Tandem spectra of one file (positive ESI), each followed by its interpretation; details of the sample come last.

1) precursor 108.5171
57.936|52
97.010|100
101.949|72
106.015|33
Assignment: Reads as inorganic or metal-containing ion. A better scan would help confirm this. Confidence 0.78. It comes off at 793 s.

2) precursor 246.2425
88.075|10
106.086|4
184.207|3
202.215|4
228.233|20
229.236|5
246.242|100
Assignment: Composition C14H32NO2+; not identified further. It comes off at 303 s.

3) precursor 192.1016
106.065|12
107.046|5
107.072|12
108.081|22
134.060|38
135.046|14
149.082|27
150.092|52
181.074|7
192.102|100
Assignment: Composition C11H14NO2+; not identified further. Class: Pyridines and derivatives. A better scan would help confirm this. Confidence 0.98. It comes off at 167 s.
Peak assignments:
192.102 = C11H14NO2+ (precursor)
150.092 = C9H12NO+ (C2H2O lost)
134.060 = C8H8NO+ (C3H6O lost)
108.081 = C7H10N+ (C4H4O2 lost)
107.072 = C7H9N+•
106.065 = C7H8N+ (C4H6O2 lost)

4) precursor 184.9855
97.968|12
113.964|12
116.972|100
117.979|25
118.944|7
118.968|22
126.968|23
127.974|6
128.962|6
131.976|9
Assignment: Reads as inorganic or metal-containing ion. Confidence 0.80. It comes off at 794 s.

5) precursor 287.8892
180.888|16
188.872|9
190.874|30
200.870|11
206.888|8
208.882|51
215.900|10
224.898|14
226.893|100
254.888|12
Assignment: Reads as inorganic or metal-containing ion. Confidence 0.80. It comes off at 806 s.

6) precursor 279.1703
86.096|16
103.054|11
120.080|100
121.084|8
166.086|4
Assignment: [M+H]+ of C15H22N2O3; a weak lead is H-Phe-Leu-OH, CC(C)CC(NC(=O)C(N)Cc1ccccc1)C(=O)O or something close to it. Class: Carboxylic acids and derivatives. Confidence 0.55. It comes off at 211 s.
Peak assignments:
166.086 = C9H12NO2+
120.080 = C8H10N+
103.054 = C8H7+
86.096 = C5H12N+

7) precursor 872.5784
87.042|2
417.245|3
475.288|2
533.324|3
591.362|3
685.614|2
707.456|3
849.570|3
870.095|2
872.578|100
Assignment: Tentative composition C50H83NO9P+. A better scan would help confirm this. It comes off at 657 s.

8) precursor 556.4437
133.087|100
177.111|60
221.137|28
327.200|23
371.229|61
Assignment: Composition C28H62NO9+; not identified further. It comes off at 466 s.

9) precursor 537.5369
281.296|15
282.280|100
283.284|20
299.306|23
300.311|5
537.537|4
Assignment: Composition C34H69N2O2+; not identified further. It comes off at 719 s.

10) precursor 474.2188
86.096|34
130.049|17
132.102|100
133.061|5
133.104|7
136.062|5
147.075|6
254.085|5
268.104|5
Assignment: Tentative composition C18H36NO13+. This ion alone may not settle the call. Confidence 0.56. It comes off at 26 s.
Peak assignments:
132.102 = C6H14NO2+
130.049 = C5H8NO3+
86.096 = C5H12N+

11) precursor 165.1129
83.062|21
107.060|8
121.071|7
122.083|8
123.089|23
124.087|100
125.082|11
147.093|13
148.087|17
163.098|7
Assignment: Tentative composition C8H13N4+. Confidence 0.81. It comes off at 788 s.
Peak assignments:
148.087 = C8H10N3+ (NH3 lost)
125.082 = C5H9N4+ (C3H4 lost)
124.087 = C6H10N3+ (C2H3N lost)
107.060 = C6H7N2+ (C2H6N2 lost)

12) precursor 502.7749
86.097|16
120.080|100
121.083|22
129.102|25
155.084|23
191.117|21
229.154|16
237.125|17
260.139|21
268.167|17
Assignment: By mass alone: 129.102 C6H13N2O+. No confident formula. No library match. It comes off at 225 s.

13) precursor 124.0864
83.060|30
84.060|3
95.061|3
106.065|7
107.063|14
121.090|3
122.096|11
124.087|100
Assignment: Composition C6H10N3+; not identified further. It comes off at 789 s.

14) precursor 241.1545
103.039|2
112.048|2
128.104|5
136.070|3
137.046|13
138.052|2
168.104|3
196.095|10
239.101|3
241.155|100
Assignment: Composition C12H21N2O3+; not identified further. A better scan would help confirm this. It comes off at 26 s.

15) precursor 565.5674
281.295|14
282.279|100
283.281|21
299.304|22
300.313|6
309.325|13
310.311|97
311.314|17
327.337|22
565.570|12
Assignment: [M+H]+ of C36H72N2O2; a weak lead is N-[2-(hexadecanoylamino)ethyl]octadecanamide, CCCCCCCCCCCCCCCCCC(=O)NCCNC(=O)CCCCCCCCCCCCCCC or something close to it. Class: Fatty Acyls. Confidence 0.64. It comes off at 786 s.
Peak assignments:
565.570 = C36H73N2O2+ (precursor)
327.337 = C20H43N2O+
310.311 = C20H40NO+
282.279 = C18H36NO+
281.295 = C18H37N2+
Possible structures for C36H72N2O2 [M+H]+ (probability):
0.64 N-[2-(hexadecanoylamino)ethyl]octadecanamide, CCCCCCCCCCCCCCCCCC(=O)NCCNC(=O)CCCCCCCCCCCCCCC
0.36 none of these

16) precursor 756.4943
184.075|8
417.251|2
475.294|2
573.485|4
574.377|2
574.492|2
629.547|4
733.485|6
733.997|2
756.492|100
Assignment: Tentative composition C44H71NO7P+. A better scan would help confirm this. It comes off at 618 s.

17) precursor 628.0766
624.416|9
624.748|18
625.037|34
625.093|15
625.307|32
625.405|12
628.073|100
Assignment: Reads as inorganic or metal-containing ion. A better scan would help confirm this. Confidence 0.78. It comes off at 678 s.

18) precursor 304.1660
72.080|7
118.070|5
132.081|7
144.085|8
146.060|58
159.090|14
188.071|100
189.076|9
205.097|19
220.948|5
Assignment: [M+H]+ of C16H21N3O3; a weak lead is tryptophylvaline, CC(C)C(NC(=O)C(N)Cc1c[nH]c2ccccc12)C(=O)O or something close to it. Class: Carboxylic acids and derivatives. A better scan would help confirm this. Confidence 0.67. It comes off at 178 s.
Peak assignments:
205.097 = C11H13N2O2+ (C5H9NO lost)
188.071 = C11H10NO2+
146.060 = C9H8NO+
132.081 = C9H10N+
72.080 = C4H10N+
Possible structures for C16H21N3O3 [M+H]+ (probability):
0.67 tryptophylvaline, CC(C)C(NC(=O)C(N)Cc1c[nH]c2ccccc12)C(=O)O
0.33 none of these

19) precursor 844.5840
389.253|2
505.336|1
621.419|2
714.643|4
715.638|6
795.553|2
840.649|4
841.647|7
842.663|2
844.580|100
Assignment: Tentative composition C49H83NO8P+. A better scan would help confirm this. It comes off at 634 s.

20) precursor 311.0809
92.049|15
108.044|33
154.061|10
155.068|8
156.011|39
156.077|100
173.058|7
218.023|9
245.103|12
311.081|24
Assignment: Likely Sulfadimethoxine, COc1cc(NS(=O)(=O)c2ccc(N)cc2)nc(OC)n1 (C12H14N4O4S, [M+H]+). Class: Benzene and substituted derivatives. Confidence 0.79. It comes off at 263 s.
Peak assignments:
311.081 = C12H15N4O4S+ (precursor)
245.103 = C12H13N4O2+ (H2O2S lost)
218.023 = C6H8N3O4S+ from *S(=O)(=O)Nc1cc(OC)nc(OC)n1
156.077 = C6H10N3O2+ from *Nc1cc(OC)nc(OC)n1
156.011 = C6H6NO2S+ from *S(=O)(=O)c1ccc(N)cc1
154.061 = C6H8N3O2+ from *Nc1cc(OC)nc(OC)n1
108.044 = C6H6NO+
92.049 = C6H6N+ from *c1ccc(N)cc1
Possible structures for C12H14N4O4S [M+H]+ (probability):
0.79 Sulfadimethoxine, COc1cc(NS(=O)(=O)c2ccc(N)cc2)nc(OC)n1
0.09 sulphamoprine, COc1cc(OC)nc(NS(=O)(=O)c2ccc(N)cc2)n1
0.05 Sulfadoxine, COc1ncnc(NS(=O)(=O)c2ccc(N)cc2)c1OC
0.07 none of these

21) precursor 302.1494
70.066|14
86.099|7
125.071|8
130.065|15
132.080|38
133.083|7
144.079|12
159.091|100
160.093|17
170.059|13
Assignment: Likely trp-pro, NC(Cc1c[nH]c2ccccc12)C(=O)N1CCCC1C(=O)O or a close isomer (C16H19N3O3, [M+H]+). Class: Carboxylic acids and derivatives. Confidence 0.84. It comes off at 198 s.
Peak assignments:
170.059 = C11H8NO+
159.091 = C10H11N2+
132.080 = C9H10N+
130.065 = C9H8N+
125.071 = C6H9N2O+
70.066 = C4H8N+
Possible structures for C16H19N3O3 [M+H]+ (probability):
0.84 trp-pro, NC(Cc1c[nH]c2ccccc12)C(=O)N1CCCC1C(=O)O
0.16 none of these

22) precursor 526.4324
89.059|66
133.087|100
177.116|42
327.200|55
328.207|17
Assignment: Tentative composition C27H60NO8+. Class: Organooxygen compounds. A better scan would help confirm this. Confidence 0.78. It comes off at 491 s.
Peak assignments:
327.200 = C14H31O8+
177.116 = C11H15NO+•

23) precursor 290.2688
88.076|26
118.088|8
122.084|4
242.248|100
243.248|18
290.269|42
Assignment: Tentative composition C16H36NO3+. Confidence 0.50. It comes off at 351 s.
Peak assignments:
290.269 = C16H36NO3+ (precursor)
242.248 = C15H32NO+ (CH4O2 lost)
88.076 = C4H10NO+
Possible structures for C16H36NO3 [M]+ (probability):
0.43 dodecyl-hydroxy-bis(2-hydroxyethyl)azanium, CCCCCCCCCCCC[N+](O)(CCO)CCO
0.57 none of these

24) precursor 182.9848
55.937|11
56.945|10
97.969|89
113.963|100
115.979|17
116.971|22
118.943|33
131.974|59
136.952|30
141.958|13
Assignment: Reads as inorganic or metal-containing ion. Confidence 0.80. It comes off at 807 s.

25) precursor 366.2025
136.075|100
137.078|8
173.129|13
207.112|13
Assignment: Ion C18H28N3O5+, likely [M+H]+ of C18H27N3O5; structure open. Confidence 0.98. It comes off at 194 s.
Peak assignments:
207.112 = C11H15N2O2+
173.129 = C8H17N2O2+
136.075 = C8H10NO+
Possible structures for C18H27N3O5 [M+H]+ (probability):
0.05 Ala-Tyr-Leu, CC(C)CC(NC(=O)C(Cc1ccc(O)cc1)NC(=O)C(C)N)C(=O)O
0.04 Ala-Tyr-Ile, CCC(C)C(NC(=O)C(Cc1ccc(O)cc1)NC(=O)C(C)N)C(=O)O
0.04 Tyr-Ala-Leu, CC(C)CC(NC(=O)C(C)NC(=O)C(N)Cc1ccc(O)cc1)C(=O)O
0.87 none of these

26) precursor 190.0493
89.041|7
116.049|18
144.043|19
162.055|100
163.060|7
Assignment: Likely Kynurenic acid, O=C(O)c1cc(=O)c2ccccc2[nH]1 (C10H7NO3, [M+H]+). Class: Quinolines and derivatives. Confidence 0.79. It comes off at 86 s.
Peak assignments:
162.055 = C9H8NO2+ (CO lost)
144.043 = C9H6NO+ (CH2O2 lost)
116.049 = C8H6N+ (C2H2O3 lost)
Possible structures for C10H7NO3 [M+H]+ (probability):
0.79 Kynurenic acid, O=C(O)c1cc(=O)c2ccccc2[nH]1
0.05 8-hydroxy-2-quinolinecarboxylic acid, O=C(O)c1ccc2cccc(O)c2n1
0.16 none of these

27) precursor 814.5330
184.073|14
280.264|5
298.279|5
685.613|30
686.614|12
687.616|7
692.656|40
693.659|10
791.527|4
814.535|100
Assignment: Tentative composition C45H78NNaO8P+. This ion alone may not settle the call. It comes off at 636 s.

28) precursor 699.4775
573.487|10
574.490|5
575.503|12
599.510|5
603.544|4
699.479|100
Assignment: Tentatively the lipid PA 36:4 (C39H69O8P, [M+H]+). What was isolated is the M+2 isotope of that ion. Confidence 0.59. It comes off at 571 s.

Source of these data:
Source given for the study: food metagenome
MS platform: maXis
Sample: extract: ethanol-water (19:1); method: C18 reverse phase UHPLC, ESI positive, Bruker maXis impact HD; material: Mushrooms_cooked_from_fresh_NS_as_to_fat_added_in_cooking; setting: solid material, frozen; food category: food_source_fungi
Study: GFOP - Food - Beverage - Data set 1
Tags: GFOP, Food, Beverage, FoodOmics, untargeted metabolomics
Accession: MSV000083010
